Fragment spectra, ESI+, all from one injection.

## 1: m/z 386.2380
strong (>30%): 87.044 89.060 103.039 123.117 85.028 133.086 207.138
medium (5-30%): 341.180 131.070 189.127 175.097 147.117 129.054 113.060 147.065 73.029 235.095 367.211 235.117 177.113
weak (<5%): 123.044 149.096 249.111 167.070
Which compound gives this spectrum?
C16H36NO9+; most likely C16H32O9 as [M+NH4]+. No structure assigned. This scan alone may not settle the call. It comes off at 105 s.
Peak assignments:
73.029: C3H5O2+
85.028: C4H5O2+
87.044: C4H7O2+
89.060: C4H9O2+
103.039: C4H7O3+
113.060: C6H9O2+
123.044: C7H7O2+
123.117: C9H15+
129.054: C6H9O3+
131.070: C6H11O3+
133.086: C6H13O3+
147.065: C6H11O4+
147.117: C11H15+
149.096: C10H13O+
167.070: C9H11O3+
175.097: C8H15O4+
177.113: C8H17O4+
189.127: C13H17O+
207.138: C13H19O2+
341.180: C14H29O9+

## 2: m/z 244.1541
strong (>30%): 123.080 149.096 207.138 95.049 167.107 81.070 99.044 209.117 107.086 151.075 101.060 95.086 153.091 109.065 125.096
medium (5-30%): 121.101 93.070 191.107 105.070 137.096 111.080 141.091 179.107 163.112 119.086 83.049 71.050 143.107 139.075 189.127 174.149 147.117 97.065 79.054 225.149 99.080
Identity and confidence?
C12H22NO4+; most likely C12H18O4 as [M+NH4]+. No structure assigned. It comes off at 107 s.
Peak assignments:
71.050: C4H7O+
79.054: C6H7+
81.070: C6H9+
83.049: C5H7O+
93.070: C7H9+
95.049: C6H7O+
95.086: C7H11+
97.065: C6H9O+
99.044: C5H7O2+
99.080: C6H11O+
101.060: C5H9O2+
105.070: C8H9+
107.086: C8H11+
109.065: C7H9O+
111.080: C7H11O+
119.086: C9H11+
121.101: C9H13+
123.080: C8H11O+
125.096: C8H13O+
137.096: C9H13O+
139.075: C8H11O2+
141.091: C8H13O2+
143.107: C8H15O2+
147.117: C11H15+
149.096: C10H13O+
151.075: C9H11O2+
153.091: C9H13O2+
163.112: C11H15O+
167.107: C10H15O2+
174.149: C9H20NO2+
179.107: C11H15O2+
191.107: C12H15O2+
209.117: C12H17O3+

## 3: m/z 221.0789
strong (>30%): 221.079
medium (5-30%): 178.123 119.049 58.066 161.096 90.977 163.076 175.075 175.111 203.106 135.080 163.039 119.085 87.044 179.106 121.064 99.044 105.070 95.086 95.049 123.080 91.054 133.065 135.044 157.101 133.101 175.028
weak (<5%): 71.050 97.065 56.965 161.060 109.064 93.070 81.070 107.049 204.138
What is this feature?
Tentative composition C10H14NaO4+. It comes off at 107 s.
Peak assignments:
71.050: C4H7O+
81.070: C6H9+
87.044: C4H7O2+
91.054: C7H7+
93.070: C7H9+
95.049: C6H7O+
95.086: C7H11+
97.065: C6H9O+
99.044: C5H7O2+
105.070: C8H9+
107.049: C7H7O+
109.064: C7H9O+
119.049: C8H7O+
119.085: C9H11+
121.064: C8H9O+
123.080: C8H11O+
133.065: C9H9O+
135.044: C8H7O2+
135.080: C9H11O+
161.060: C10H9O2+
163.076: C10H11O2+
221.079: precursor

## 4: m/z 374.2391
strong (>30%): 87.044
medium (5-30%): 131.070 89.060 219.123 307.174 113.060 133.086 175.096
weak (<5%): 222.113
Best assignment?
Tentative composition C15H36NO9+. It comes off at 108 s.
Possible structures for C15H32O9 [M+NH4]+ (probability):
COC(O)COCCOCCOCCOCCOCCOCCO, p=41%
something else, p=59%
Peak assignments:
87.044: C4H7O2+
89.060: C4H9O2+
113.060: C6H9O2+
131.070: C6H11O3+
133.086: C6H13O3+
175.096: C8H15O4+
307.174: C14H27O7+

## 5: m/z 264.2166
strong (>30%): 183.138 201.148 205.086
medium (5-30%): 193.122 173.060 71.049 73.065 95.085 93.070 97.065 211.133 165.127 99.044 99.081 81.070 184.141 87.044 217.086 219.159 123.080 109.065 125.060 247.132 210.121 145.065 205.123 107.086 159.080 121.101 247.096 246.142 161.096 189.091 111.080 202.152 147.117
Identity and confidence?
C13H30NO4+; most likely C13H26O4 as [M+NH4]+. No structure assigned. It comes off at 108 s.
Peak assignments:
71.049: C4H7O+
73.065: C4H9O+
81.070: C6H9+
87.044: C4H7O2+
93.070: C7H9+
95.085: C7H11+
97.065: C6H9O+
99.044: C5H7O2+
99.081: C6H11O+
107.086: C8H11+
109.065: C7H9O+
111.080: C7H11O+
121.101: C9H13+
123.080: C8H11O+
125.060: C7H9O2+
147.117: C11H15+
165.127: C11H17O+
183.138: C11H19O2+
201.148: C11H21O3+
219.159: C11H23O4+

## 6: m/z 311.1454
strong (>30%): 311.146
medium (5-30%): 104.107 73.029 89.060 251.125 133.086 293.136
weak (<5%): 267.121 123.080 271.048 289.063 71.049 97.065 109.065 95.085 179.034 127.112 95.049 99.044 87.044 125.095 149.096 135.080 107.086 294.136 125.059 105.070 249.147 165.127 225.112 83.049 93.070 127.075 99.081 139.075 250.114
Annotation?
C14H24NaO6+; most likely C14H24O6 as [M+Na]+. No structure assigned. This scan alone may not settle the call. It comes off at 109 s.
Peak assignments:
71.049: C4H7O+
73.029: C3H5O2+
83.049: C5H7O+
87.044: C4H7O2+
89.060: C4H9O2+
93.070: C7H9+
95.049: C6H7O+
95.085: C7H11+
97.065: C6H9O+
99.044: C5H7O2+
99.081: C6H11O+
105.070: C8H9+
107.086: C8H11+
109.065: C7H9O+
123.080: C8H11O+
125.059: C7H9O2+
125.095: C8H13O+
127.075: C7H11O2+
127.112: C8H15O+
133.086: C6H13O3+
135.080: C9H11O+
139.075: C8H11O2+
149.096: C10H13O+
165.127: C11H17O+
225.112: C12H17O4+
249.147: C13H22NaO3+
251.125: C12H20NaO4+
267.121: C12H20NaO5+
293.136: C14H22NaO5+
311.146: precursor

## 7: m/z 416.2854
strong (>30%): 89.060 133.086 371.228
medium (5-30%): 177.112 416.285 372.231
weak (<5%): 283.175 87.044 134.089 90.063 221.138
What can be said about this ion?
C18H42NO9+; most likely C18H38O9 as [M+NH4]+. No structure assigned. Likely class: Organooxygen compounds. It comes off at 109 s.
Possible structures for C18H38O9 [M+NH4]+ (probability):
3,6,9,12,15,18,21,24-octaoxahexacosan-1-ol, CCOCCOCCOCCOCCOCCOCCOCCOCCO, p=41%
something else, p=59%
Peak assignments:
87.044: C4H7O2+
89.060: C4H9O2+
133.086: C6H13O3+
177.112: C8H17O4+
221.138: C10H21O5+
283.175: C12H27O7+
371.228: C16H35O9+
416.285: precursor

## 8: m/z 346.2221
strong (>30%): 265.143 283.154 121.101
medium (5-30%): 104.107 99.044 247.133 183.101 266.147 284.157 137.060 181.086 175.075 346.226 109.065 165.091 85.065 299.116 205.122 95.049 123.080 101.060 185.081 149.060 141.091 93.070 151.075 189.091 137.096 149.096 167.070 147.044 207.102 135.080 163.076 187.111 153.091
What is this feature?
Tentative composition C17H32NO6+. It comes off at 110 s.
Peak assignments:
85.065: C5H9O+
93.070: C7H9+
95.049: C6H7O+
99.044: C5H7O2+
101.060: C5H9O2+
109.065: C7H9O+
121.101: C9H13+
123.080: C8H11O+
135.080: C9H11O+
137.060: C8H9O2+
137.096: C9H13O+
141.091: C8H13O2+
147.044: C9H7O2+
149.060: C9H9O2+
149.096: C10H13O+
151.075: C9H11O2+
153.091: C9H13O2+
163.076: C10H11O2+
165.091: C10H13O2+
167.070: C9H11O3+
175.075: C11H11O2+
181.086: C10H13O3+
183.101: C10H15O3+
185.081: C9H13O4+
187.111: C13H15O+
189.091: C12H13O2+
247.133: C15H19O3+
265.143: C15H21O4+
283.154: C15H23O5+
346.226: precursor

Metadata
Source: Homo sapiens
Acquired on: Q Exactive
This injection: extract: ethanol-water (9:1); material: oral cavity swab; method: C18 reverse phase, positive ESI, Q Exactive; time: day 0
